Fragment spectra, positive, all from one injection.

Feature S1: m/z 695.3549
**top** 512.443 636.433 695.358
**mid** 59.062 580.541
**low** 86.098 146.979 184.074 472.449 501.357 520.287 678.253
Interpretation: Best ion formula, uncertain: C35H57N2O8P2+. Another ion of the same compound would help confirm this. It comes off at 270 s.

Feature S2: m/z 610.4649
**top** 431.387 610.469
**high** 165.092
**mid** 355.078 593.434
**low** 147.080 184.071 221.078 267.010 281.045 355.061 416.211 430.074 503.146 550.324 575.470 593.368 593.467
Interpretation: [M+NH4]+ of C35H60O7; a weak lead is Cc1c(C)c2c(c(C)c1OC1OC(CO)C(O)C(O)C1O)CCC(C)(CCCC(C)CCCC(C)CCCC(C)C)O2 or something close to it. Class: Prenol lipids. It comes off at 303 s.
Annotated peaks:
  m/z 610.469 C35H64NO7+ (precursor)
  m/z 431.387 C29H51O2+
  m/z 165.092 C10H13O2+
Chance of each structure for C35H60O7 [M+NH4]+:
  Cc1c(C)c2c(c(C)c1OC1OC(CO)C(O)C(O)C1O)CCC(C)(CCCC(C)CCCC(C)CCCC(C)C)O2 (0.67)
  Cc1c(C)c2c(c(C)c1OC1OC(C(O)CO)C(O)C1O)CCC(C)(CCCC(C)CCCC(C)CCCC(C)C)O2 (0.05)
  something else (0.28)

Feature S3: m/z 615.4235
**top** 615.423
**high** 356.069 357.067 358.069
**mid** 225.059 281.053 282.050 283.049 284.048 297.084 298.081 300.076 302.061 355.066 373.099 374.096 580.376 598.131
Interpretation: The ion is C35H60NaO7+. Another ion of the same compound would help confirm this. It comes off at 303 s.

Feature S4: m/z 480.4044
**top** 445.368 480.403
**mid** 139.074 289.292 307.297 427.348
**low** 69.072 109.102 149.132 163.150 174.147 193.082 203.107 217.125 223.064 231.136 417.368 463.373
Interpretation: Best ion formula, uncertain: C29H54NO4+. A better scan would help confirm this. It comes off at 308 s.
Annotated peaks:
  m/z 480.403 C29H54NO4+ (precursor)
  m/z 445.368 C29H49O3+ (H2O + NH3 lost)
Chance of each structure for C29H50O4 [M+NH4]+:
  Alpha-Tocospiro A, CC(=O)C1(O)C(C)=C(C)C(=O)C12CCC(C)(CCCC(C)CCCC(C)CCCC(C)C)O2 (0.07)
  CC(=O)C12OC(C)(CCCC(C)CCCC(C)CCCC(C)C)CCC1(O)C(=O)C(C)=C2C (0.05)
  something else (0.88)

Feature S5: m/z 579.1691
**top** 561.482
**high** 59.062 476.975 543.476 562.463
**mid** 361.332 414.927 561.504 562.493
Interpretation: Best ion formula, uncertain: C27H31O14+. Some main peaks are unassigned, so the spectrum may be mixed. It comes off at 270 s.

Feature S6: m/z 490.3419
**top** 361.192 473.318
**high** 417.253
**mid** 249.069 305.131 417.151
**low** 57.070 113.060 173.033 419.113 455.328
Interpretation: Best ion formula, uncertain: C29H49NO3P+. Class: Benzene and substituted derivatives. It comes off at 285 s.
Annotated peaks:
  m/z 473.318 C29H46O3P+ (NH3 lost)
  m/z 361.192 C21H30O3P+
  m/z 305.131 C17H22O3P+
  m/z 249.069 C13H14O3P+
Chance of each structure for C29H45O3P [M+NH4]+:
  bis(2,4-ditert-butylphenyl) methyl phosphite, COP(Oc1ccc(C(C)(C)C)cc1C(C)(C)C)Oc1ccc(C(C)(C)C)cc1C(C)(C)C (0.30)
  CC(C)(C)c1ccc(OP(C)(=O)Oc2ccc(C(C)(C)C)cc2C(C)(C)C)c(C(C)(C)C)c1 (0.11)
  something else (0.59)

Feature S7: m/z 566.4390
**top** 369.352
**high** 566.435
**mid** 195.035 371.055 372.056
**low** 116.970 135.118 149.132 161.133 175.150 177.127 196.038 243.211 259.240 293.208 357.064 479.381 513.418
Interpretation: Likely formula C33H56O6 ([M+NH4]+, ion C33H60NO6+). It comes off at 253 s.
Annotated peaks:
  m/z 369.352 C27H45+
Chance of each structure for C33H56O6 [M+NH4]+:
  cholesteryl galactoside, CC(C)CCCC(C)C1CCC2C3CC=C4CC(OC5OC(CO)C(O)C(O)C5O)CCC4(C)C3CCC12C (0.48)
  something else (0.52)

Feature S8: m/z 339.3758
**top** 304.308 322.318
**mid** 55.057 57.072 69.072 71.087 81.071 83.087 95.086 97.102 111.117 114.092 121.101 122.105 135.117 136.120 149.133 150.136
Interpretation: By mass alone: 135.117 C10H15+, 121.101 C9H13+, 114.092 C6H12NO+, 111.117 C8H15+, 97.102 C7H13+, 95.086 C7H11+, 83.087 C6H11+, 81.071 C6H9+. No confident formula. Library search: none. It comes off at 274 s.

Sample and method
Sample metadata: run type: pooled QC; method: positive ion mode
Title: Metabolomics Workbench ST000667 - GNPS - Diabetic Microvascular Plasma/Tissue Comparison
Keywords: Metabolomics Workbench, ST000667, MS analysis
